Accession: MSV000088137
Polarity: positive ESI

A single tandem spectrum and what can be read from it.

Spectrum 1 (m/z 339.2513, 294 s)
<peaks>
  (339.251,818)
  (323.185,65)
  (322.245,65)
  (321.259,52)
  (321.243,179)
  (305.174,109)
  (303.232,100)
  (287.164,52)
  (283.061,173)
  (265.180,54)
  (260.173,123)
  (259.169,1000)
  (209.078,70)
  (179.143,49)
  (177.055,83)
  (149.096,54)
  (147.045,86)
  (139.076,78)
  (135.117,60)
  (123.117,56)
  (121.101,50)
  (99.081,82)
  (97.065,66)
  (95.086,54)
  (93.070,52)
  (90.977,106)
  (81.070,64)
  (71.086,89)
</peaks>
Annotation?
Best ion formula, uncertain: C18H36NaO4+. A better scan would help confirm this.
